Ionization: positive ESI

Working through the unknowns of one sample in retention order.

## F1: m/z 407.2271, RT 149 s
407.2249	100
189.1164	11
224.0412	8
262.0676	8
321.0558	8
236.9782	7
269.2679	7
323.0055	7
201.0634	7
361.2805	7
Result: Ion formula probably C17H36NaO9+. Another ion of the same compound would help confirm this.

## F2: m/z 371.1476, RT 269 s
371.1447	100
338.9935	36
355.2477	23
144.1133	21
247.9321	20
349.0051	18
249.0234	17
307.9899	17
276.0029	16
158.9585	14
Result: Ion formula probably C19H24NaO6+. A better scan would help confirm this. Much of the strong signal is not assigned to this ion.

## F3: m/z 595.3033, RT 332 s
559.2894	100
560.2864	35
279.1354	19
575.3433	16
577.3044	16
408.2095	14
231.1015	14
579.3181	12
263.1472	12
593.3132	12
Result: Ion formula probably C38H43O6+. A better scan would help confirm this.

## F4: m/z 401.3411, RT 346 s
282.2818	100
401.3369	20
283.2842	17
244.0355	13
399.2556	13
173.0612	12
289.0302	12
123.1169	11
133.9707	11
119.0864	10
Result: Ion formula probably C27H45O2+. Much of the strong signal is not assigned to this ion.

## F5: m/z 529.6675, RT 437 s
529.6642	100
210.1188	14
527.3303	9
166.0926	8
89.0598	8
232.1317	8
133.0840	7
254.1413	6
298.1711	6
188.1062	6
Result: Fragments with one fitting formula: 89.0598 C4H9O2+. Often a marker: 89.0598 (polyethylene glycol unit); isomers are possible.

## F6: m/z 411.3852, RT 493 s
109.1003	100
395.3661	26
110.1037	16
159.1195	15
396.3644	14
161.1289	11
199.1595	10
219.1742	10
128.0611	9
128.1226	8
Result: Ion formula probably C26H51O3+. A better scan would help confirm this. Confidence 0.90.
Peak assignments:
  109.1003 C8H13+
  219.1742 C15H23O+
Possible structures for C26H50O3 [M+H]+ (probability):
  11% 4-(oxolan-2-yl)butan-2-yl octadecanoate, CCCCCCCCCCCCCCCCCC(=O)OC(C)CCC1CCCO1
  8% 6-(oxiran-2-yl)hexyl octadecanoate, CCCCCCCCCCCCCCCCCC(=O)OCCCCCCC1CO1
  4% octyl (Z,12R)-12-hydroxyoctadec-9-enoate, CCCCCCCCOC(=O)CCCCCCCC=CCC(O)CCCCCC
  77% something else
